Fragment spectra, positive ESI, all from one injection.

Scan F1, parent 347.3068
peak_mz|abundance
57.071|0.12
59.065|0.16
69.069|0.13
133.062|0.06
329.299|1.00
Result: Losses from the precursor: H2O to 329.299. Small ions: 69.069 C5H9+. It comes off at 196 s.

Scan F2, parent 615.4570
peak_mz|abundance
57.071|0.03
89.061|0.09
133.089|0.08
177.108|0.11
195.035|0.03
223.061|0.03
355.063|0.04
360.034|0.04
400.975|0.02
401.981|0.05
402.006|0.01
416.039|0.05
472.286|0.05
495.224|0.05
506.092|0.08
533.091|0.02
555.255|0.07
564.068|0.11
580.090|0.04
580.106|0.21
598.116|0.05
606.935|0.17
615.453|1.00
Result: Small ions: 89.061 C4H9O2+, 57.071 C4H9+. Commonly read as 89.061 (polyethylene glycol unit), though other structures fit. It comes off at 212 s.

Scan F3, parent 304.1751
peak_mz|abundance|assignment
59.068|0.06|
69.034|0.12|C4H5O+
98.978|0.08|
111.116|0.29|C8H15+
113.060|1.00|C6H9O2+
159.030|0.13|C6H7O5+
167.105|0.07|
199.174|0.22|
209.127|0.15|
269.210|0.13|
287.151|0.13|
304.179|0.22|C14H26NO6+ (precursor)
Result: [M+NH4]+ of C14H22O6; a weak lead is C=C(C)C(=O)OCCOCCOCCOC(=O)C(=C)C or something close to it. Likely class: Carboxylic acids and derivatives. (p = 0.52). It comes off at 221 s.
Ranked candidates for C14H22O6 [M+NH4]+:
  C=C(C)C(=O)OCCOCCOCCOC(=O)C(=C)C 45%
  not listed 55%

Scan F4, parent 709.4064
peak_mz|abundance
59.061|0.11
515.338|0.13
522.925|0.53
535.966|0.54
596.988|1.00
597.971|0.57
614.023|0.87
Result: Ion formula probably C41H53N6O5+. It comes off at 228 s.

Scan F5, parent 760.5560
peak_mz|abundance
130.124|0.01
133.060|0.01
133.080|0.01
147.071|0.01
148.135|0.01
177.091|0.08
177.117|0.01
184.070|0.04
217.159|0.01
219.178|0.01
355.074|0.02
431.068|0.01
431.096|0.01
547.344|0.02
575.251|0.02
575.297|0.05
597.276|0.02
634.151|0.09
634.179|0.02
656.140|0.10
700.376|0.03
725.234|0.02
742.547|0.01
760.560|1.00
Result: Losses from the precursor: H2O to 742.547. Small ions: 130.124 C7H16NO+. It comes off at 238 s.

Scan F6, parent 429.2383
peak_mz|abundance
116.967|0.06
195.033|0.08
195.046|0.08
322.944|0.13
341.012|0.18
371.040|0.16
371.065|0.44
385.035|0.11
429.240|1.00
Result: Ion formula C24H38KO4+; adduct and structure open. This ion alone may not settle the call. It comes off at 250 s.

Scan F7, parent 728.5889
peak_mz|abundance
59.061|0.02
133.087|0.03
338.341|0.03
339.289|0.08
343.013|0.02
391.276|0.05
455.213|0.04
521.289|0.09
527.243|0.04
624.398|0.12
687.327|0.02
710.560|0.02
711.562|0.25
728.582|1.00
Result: Losses from the precursor: NH3 to 711.562. Small ions: 59.061 C2H7N2+. It comes off at 251 s.

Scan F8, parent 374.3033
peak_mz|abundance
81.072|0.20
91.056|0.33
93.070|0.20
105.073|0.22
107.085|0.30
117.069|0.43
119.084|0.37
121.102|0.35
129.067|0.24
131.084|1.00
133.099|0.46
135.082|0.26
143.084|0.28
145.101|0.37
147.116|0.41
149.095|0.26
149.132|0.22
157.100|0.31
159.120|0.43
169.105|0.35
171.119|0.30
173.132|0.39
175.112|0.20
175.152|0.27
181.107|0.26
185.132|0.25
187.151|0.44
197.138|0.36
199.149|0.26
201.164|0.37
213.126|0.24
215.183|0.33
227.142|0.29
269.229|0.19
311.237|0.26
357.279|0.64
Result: Losses from the precursor: NH3 to 357.279. Small ions: 173.132 C13H17+, 147.116 C11H15+, 145.101 C11H13+, 121.102 C9H13+, 107.085 C8H11+, 93.070 C7H9+. It comes off at 259 s.

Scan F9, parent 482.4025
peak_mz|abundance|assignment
59.062|0.02|
89.061|0.09|
133.084|0.08|
283.177|0.50|C12H27O7+
373.094|0.02|
441.300|0.05|
447.433|0.07|
465.375|0.35|
482.407|1.00|C25H56NO7+ (precursor)
Result: C25H56NO7+; most likely C25H52O7 as [M+NH4]+. No structure assigned. This scan alone may not settle the call. (p = 0.88). It comes off at 260 s.
Ranked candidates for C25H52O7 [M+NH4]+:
  CCCCCCCCCCCCCOCCOCCOCCOCCOCCOCCO 21%
  CCCCCCCCCCCC(C)OCCOCCOCCOCCOCCOCCO (in silico) 7%
  not listed 72%

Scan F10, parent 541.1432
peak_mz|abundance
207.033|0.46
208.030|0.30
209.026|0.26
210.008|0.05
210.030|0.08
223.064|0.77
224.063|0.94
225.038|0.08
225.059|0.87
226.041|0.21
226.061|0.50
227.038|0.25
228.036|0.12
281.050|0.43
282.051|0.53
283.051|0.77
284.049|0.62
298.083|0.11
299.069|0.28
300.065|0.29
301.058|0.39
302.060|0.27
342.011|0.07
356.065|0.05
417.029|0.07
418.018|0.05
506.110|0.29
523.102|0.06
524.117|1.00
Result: Losses from the precursor: NH3 to 524.117, H2O + NH3 to 506.110. It comes off at 267 s.

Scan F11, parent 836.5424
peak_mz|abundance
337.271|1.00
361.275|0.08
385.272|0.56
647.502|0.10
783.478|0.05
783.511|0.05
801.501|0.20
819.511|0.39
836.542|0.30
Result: Ion formula probably C46H79NO10P+. This ion alone may not settle the call. It comes off at 289 s.

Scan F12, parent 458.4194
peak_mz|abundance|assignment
98.096|0.02|C6H12N+
156.139|0.03|C9H18NO+
174.149|0.14|C9H20NO2+
325.308|0.14|
440.408|0.01|C27H54NO3+
441.400|0.01|
458.420|1.00|C27H56NO4+ (precursor)
Result: C27H56NO4+; most likely C27H55NO4 as [M+H]+. No structure assigned. Likely class: Fatty Acyls. (p = 0.94). It comes off at 305 s.
Ranked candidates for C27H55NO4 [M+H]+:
  CCCCCCCCCCCCCCCCCC(=O)OC(C)CN(CC(C)O)CC(C)O (in silico) 10%
  not listed 90%

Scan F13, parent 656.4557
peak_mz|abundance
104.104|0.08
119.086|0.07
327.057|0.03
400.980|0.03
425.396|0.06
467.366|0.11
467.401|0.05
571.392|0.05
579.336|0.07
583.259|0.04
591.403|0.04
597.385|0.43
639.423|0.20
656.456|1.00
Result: Losses from the precursor: C3H9N to 597.385. Small ions: 119.086 C9H11+. It comes off at 306 s.

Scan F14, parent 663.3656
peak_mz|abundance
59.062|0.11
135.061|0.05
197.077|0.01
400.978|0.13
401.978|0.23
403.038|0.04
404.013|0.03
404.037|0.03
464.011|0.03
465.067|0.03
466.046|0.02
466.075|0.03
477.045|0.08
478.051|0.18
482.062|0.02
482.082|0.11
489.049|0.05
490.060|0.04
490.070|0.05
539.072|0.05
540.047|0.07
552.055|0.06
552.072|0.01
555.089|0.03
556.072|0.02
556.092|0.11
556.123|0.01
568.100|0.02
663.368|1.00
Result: Ion formula probably C35H57N2O6P2+. This ion alone may not settle the call. It comes off at 313 s.

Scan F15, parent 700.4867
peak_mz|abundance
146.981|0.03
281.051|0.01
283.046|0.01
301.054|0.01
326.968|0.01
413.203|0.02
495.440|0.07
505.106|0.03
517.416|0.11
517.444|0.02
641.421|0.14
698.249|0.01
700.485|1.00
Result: A weak lead: PC 28:0, C36H72NO8P, [M+Na]+. It comes off at 313 s.

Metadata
Method: positive ion mode
Run type: pooled QC
Title: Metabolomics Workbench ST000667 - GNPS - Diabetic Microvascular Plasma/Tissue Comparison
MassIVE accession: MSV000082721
